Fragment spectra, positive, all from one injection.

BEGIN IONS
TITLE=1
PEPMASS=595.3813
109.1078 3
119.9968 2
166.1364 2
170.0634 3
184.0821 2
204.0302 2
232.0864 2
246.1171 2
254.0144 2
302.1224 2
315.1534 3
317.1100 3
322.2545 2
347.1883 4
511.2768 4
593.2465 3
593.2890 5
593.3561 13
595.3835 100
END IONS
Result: Ion formula probably C31H56NaO9+. This ion alone may not settle the call. It comes off at 418 s.

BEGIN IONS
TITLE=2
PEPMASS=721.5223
125.0011 1 C2H6O4P+
184.0748 17 C12H10NO+
185.0777 2
301.1446 1
441.2863 1 C23H42N2O4P+
721.5212 100 precursor
END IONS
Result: Tentatively the lipid SM 36:6;O2 (C41H73N2O6P, [M+H]+). A better scan would help confirm this. Confidence 0.65. It comes off at 504 s.

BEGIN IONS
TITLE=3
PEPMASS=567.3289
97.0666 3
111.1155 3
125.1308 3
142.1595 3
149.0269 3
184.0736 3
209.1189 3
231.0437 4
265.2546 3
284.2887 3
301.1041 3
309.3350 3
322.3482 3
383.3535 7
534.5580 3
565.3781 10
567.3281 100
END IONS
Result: Small ions: 142.1595 C9H20N+, 125.1308 C9H17+, 111.1155 C8H15+. Formula: undetermined. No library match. It comes off at 459 s.

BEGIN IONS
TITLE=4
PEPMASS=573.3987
105.0710 5 C8H9+
107.0928 5
121.0647 35 C8H9O+
133.0504 4 C5H9O4+
133.0857 26
135.0829 9
147.0831 16
148.0759 4
149.0255 5
149.0924 10
164.1200 4
165.0923 24
177.1234 5
184.0753 7
209.1261 6
230.2010 4
245.0821 4 C14H13O4+
247.2052 100 C17H27O+
248.2079 11
273.2228 7 C19H29O+
291.2326 46 C19H31O2+
292.2299 9
293.2246 5 C22H29+
297.2503 5
301.1283 6 C14H21O7+
315.2419 5
317.2434 4
513.2780 6
END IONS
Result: Ion formula probably C31H57O9+. Confidence 0.61. It comes off at 395 s.
Ranked candidates for C31H56O9 [M+H]+: CCCCCCCCCc1ccc(OCCOCCOCCOCCOCCOCCOCCOCCO)cc1 (20%); something else (80%)

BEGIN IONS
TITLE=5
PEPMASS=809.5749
146.9830 6 C4H4O4P+
184.0737 100
185.0765 6
413.2673 5
414.2703 5
809.5764 77 precursor
END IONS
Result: Ion formula probably C45H82N2O8P+. A better scan would help confirm this. Confidence 0.65. It comes off at 499 s.

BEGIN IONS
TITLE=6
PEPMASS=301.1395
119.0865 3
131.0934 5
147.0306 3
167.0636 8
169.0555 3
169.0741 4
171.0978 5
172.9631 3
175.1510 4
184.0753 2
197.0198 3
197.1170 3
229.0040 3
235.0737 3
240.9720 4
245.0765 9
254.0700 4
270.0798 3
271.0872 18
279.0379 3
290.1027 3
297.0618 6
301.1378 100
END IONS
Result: Ion formula probably C16H22NaO4+. A better scan would help confirm this. It comes off at 379 s.

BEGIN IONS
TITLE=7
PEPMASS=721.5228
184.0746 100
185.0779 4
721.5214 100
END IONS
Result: Ion formula probably C41H74N2O6P+. A better scan would help confirm this. Confidence 0.68. It comes off at 500 s.

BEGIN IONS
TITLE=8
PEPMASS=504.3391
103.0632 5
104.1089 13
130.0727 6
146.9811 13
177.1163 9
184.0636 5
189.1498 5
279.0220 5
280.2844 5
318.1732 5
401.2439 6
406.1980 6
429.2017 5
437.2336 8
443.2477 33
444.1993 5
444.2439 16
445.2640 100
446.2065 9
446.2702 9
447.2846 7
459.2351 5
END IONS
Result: Ion formula probably C24H52NNaO6P+. A better scan would help confirm this. Some main peaks are unassigned, so the spectrum may be mixed. It comes off at 366 s.

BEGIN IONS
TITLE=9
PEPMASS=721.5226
184.0752 13 C12H10NO+
185.0793 1
441.2895 1 C23H42N2O4P+
721.5214 100 precursor
END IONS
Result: Likely formula C41H73N2O6P ([M+H]+, ion C41H74N2O6P+). Confidence 0.78. It comes off at 506 s.

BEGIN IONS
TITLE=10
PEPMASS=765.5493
184.0736 33 C5H15NO4P+
765.5477 100 precursor
END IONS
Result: Tentatively the lipid SM 38:6;O3 (C43H77N2O7P, [M+H]+). A better scan would help confirm this. Confidence 0.58. It comes off at 504 s.

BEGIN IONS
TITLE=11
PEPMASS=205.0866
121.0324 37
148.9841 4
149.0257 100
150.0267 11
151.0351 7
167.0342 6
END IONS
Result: The ion is C12H13O3+. A better scan would help confirm this. Some main peaks are unassigned, so the spectrum may be mixed. It comes off at 382 s.

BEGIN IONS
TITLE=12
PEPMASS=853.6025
134.9962 2 C2H4N2O3P+
146.9794 3
173.0551 1 C6H9N2O4+
184.0710 15
185.0636 2
185.0809 1 C9H13O4+
186.0606 1
213.1219 1 C10H17N2O3+
216.9274 1
349.2923 1 C19H41O5+
378.8001 1
378.9072 1
384.8526 1
413.2688 4
414.2626 1
441.2771 1
461.3666 3
463.2695 1
463.3537 2
465.3493 2
610.5101 1
610.5583 1 C41H72NO2+
649.5489 1
666.4757 1
673.5297 4
788.5670 1
851.5084 2
853.6028 100 precursor
END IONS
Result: Ion formula probably C47H86N2O9P+. Confidence 0.59. It comes off at 500 s.

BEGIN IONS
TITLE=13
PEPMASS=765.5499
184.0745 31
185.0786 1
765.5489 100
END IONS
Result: Tentatively the lipid SM 38:6;O3 (C43H77N2O7P, [M+H]+). A better scan would help confirm this. Confidence 0.60. It comes off at 506 s.

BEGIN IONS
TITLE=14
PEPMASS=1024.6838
252.2708 8
264.2674 100 C18H34N+
265.2655 19
282.2782 12 C18H36NO+
490.5047 7
502.4969 22 C34H64NO+
503.4982 9
504.4985 5
520.5054 81
521.5157 31
522.4929 8
1006.6768 8
1007.6884 4
END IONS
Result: [M+H]+ of C52H97NO18; a weak lead is iGb3Cer d18:1/16:0, CCCCCCCCCCCCCC=CC(O)C(COC1OC(CO)C(OC2OC(CO)C(O)C(OC3OC(CO)C(O)C(O)C3O)C2O)C(O)C1O)NC(=O)CCCCCCCCCCCCCCC or something close to it. Class: Sphingolipids. A better scan would help confirm this. Confidence 0.52. It comes off at 485 s.
Ranked candidates for C52H97NO18 [M+H]+: CCCCCCCCCCCCCC=CC(O)C(COC1OC(CO)C(OC2OC(CO)C(OC3OC(CO)C(O)C(O)C3O)C(O)C2O)C(O)C1O)NC(=O)CCCCCCCCCCCCCCC (18%); iGb3Cer d18:1/16:0, CCCCCCCCCCCCCC=CC(O)C(COC1OC(CO)C(OC2OC(CO)C(O)C(OC3OC(CO)C(O)C(O)C3O)C2O)C(O)C1O)NC(=O)CCCCCCCCCCCCCCC (9%); CCCCCCCCCCCCCC=CC(O)C(COC1OC(COC2OC(COC3OC(CO)C(O)C(O)C3O)C(O)C(O)C2O)C(O)C(O)C1O)NC(=O)CCCCCCCCCCCCCCC (6%); something else (67%)

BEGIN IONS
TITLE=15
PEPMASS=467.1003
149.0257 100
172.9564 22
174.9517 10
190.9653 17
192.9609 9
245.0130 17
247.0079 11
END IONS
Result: The ion is C23H25Cl2O6+. This ion alone may not settle the call. Some main peaks are unassigned, so the spectrum may be mixed. It comes off at 428 s.

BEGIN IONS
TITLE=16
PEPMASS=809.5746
146.9832 4 C4H4O4P+
184.0745 34
185.0788 2
627.5377 2
751.5249 2 C43H76O8P+
809.5748 100 precursor
END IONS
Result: Ion formula probably C45H82N2O8P+. A better scan would help confirm this. Confidence 0.72. It comes off at 505 s.

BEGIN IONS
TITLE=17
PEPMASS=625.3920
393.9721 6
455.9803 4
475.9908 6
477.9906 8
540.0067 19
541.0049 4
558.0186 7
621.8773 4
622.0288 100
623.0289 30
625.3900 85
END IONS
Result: The ion is C32H58NaO10+. This ion alone may not settle the call. Some main peaks are unassigned, so the spectrum may be mixed. It comes off at 373 s.

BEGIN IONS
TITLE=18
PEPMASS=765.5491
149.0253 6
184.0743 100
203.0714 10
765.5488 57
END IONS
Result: Tentatively the lipid SM 38:6;O3 (C43H77N2O7P, [M+H]+). A better scan would help confirm this. Confidence 0.53. It comes off at 499 s.

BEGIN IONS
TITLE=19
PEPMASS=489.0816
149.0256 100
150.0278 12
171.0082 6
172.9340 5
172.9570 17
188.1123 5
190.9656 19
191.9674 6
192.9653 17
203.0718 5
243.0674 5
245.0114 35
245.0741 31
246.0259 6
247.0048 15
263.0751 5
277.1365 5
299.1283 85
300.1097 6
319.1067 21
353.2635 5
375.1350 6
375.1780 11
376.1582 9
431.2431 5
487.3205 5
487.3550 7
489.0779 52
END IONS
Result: Tentative formulas, best first: C13H23N4O12P2+ 0.09. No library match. It comes off at 423 s.

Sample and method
Source given for the study: animalia
Mass spectrometer: maXis
Preparation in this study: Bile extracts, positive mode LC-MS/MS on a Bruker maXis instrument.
Method: positive mode LC-MS/MS, maXis
Material: bile
Data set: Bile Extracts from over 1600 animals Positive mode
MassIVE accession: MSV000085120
